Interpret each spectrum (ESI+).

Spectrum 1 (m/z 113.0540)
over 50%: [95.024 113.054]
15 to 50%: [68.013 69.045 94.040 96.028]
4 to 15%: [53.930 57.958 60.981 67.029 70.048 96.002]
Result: Likely Cytosine, N=c1ccnc(O)[nH]1 (C4H5N3O, [M+H]+). Class: Diazines. What was isolated is the M+1 isotope of that ion. The spectrum may be mixed. It comes off at 3.1 min. CE 35.

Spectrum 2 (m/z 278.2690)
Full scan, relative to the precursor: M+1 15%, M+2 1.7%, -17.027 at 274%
over 50%: [59.050 [C3H7O+] 103.076 [C5H11O2+]]
15 to 50%: [57.070 [C4H9+] 71.086 [C5H11+] 85.102 [C6H13+]]
4 to 15%: [121.086 [C5H13O3+] 138.056 149.024 149.979 219.057]
up to 4%: [52.928 65.938 109.976 139.059]
Result: Tentatively 1-[2-(2-methoxyethoxy)ethoxy]decane, CCCCCCCCCCOCCOCCOC or a related isomer (C15H32O3, [M+NH4]+). It comes off at 3.0 min. CE 35.
Structure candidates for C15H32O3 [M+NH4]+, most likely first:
1-[2-(2-methoxyethoxy)ethoxy]decane, CCCCCCCCCCOCCOCCOC, p=52%
2-(1-decoxypropan-2-yloxy)ethanol, CCCCCCCCCCOCC(C)OCCO, p=4%
other, p=44%

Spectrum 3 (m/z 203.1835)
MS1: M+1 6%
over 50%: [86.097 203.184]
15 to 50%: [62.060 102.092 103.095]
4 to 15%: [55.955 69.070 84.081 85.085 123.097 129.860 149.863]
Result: [M+H]+ of C11H23NO2; best candidate, uncertain: 4-Hydroxy-1-(2-hydroxyethyl)-2,2,6,6-tetramethylpiperidine, CC1(C)CC(O)CC(C)(C)N1CCO. Class: Piperidines. What was isolated is the M+1 isotope of that ion. It comes off at 3.0 min. CE 35.

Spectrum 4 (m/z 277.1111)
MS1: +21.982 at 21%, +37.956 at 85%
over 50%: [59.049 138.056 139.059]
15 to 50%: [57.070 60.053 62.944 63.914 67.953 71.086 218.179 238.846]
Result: Ion formula C11H18NO7+; adduct and structure open. What was isolated is the M+1 isotope of that ion. It comes off at 3.0 min. CE 35.

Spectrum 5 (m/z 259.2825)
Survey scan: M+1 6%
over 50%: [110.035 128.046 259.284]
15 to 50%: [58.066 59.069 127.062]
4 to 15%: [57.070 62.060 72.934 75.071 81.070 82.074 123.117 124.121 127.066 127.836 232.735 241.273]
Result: Ion formula C16H36NO+; adduct and structure open. What was isolated is the M+1 isotope of that ion. It comes off at 3.0 min. CE 35.

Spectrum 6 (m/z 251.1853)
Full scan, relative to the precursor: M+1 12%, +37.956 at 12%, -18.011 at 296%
over 50%: [59.050 [C3H7O+]]
15 to 50%: [57.034 [C3H5O+]]
4 to 15%: [58.037 74.060 107.889 117.092 [C6H13O2+]]
Result: Tentatively Tetrapropylene glycol, CC(O)COC(C)COC(C)COC(C)CO or a related isomer (C12H26O5, [M+H]+). Class: Organooxygen compounds. It comes off at 3.1 min. CE 35.
Structure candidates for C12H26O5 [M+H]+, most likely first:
Tetrapropylene glycol, CC(O)COC(C)COC(C)COC(C)CO, p=38%
CC(O)COCC(C)OC(C)COCC(C)O, p=7%
1-[2-[2-(2-hydroxypropoxy)propoxy]propoxy]propan-2-ol, CC(O)COCC(C)OCC(C)OCC(C)O, p=6%
3-[3-[3-(3-hydroxypropoxy)propoxy]propoxy]propan-1-ol, OCCCOCCCOCCCOCCCO, p=4%
other, p=45%

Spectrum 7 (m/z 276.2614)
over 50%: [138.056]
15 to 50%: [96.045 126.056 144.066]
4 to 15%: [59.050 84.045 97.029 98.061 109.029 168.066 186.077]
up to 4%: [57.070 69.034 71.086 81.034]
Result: Ion formula C16H35O3+; adduct and structure open. What was isolated is the M+1 isotope of that ion. The spectrum may be mixed. It comes off at 3.0 min. CE 35.

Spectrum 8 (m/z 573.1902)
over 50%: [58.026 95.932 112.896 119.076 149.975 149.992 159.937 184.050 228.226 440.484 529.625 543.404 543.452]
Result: Best ion formula, uncertain: C22H34N2NaO14+. This ion alone may not settle the call. Much of the strong signal is not assigned to this ion. It comes off at 3.0 min. CE 35.

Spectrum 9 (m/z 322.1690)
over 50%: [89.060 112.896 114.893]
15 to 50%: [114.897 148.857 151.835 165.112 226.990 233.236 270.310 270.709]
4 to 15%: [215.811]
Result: Ion formula C13H25N2O7+; adduct and structure open. What was isolated is the M+1 isotope of that ion. The spectrum may be mixed. It comes off at 3.0 min. CE 35.

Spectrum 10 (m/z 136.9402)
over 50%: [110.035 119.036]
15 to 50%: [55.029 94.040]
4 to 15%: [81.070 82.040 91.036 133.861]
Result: No annotation. The spectrum may be mixed. It comes off at 3.0 min. CE 35.

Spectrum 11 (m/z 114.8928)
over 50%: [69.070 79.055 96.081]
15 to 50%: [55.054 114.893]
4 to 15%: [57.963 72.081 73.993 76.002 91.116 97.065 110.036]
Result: Unassigned. The spectrum may be mixed. It comes off at 3.0 min. CE 35.

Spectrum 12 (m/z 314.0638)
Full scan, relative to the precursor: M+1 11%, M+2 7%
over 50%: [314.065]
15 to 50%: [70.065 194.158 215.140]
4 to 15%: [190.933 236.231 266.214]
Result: Ion formula C11H17KNO7+; adduct and structure open. This ion alone may not settle the call. It comes off at 3.0 min. CE 35.

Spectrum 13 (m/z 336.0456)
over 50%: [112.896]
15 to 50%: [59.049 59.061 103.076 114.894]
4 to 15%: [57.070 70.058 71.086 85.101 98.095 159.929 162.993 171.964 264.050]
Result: Best ion formula, uncertain: C11H16KNNaO7+. This ion alone may not settle the call. Much of the strong signal is not assigned to this ion. The spectrum may be mixed. It comes off at 3.0 min. CE 35.

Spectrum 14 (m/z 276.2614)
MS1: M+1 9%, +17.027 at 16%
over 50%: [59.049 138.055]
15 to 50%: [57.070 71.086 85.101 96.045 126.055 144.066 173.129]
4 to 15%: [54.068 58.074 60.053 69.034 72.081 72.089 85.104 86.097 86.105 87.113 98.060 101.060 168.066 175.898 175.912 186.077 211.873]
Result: Unknown. It comes off at 3.1 min. CE 35.

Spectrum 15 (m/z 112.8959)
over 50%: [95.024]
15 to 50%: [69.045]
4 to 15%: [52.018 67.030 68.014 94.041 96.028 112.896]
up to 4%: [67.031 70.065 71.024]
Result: Unknown. It comes off at 3.0 min. CE 35.

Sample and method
Organism or sample type: Vibrio cholerae
Acquired on: Thermo Fusion Orbitrap
Method: hilic pos
Material: bacterial cells
Strain: N16961 background
Sample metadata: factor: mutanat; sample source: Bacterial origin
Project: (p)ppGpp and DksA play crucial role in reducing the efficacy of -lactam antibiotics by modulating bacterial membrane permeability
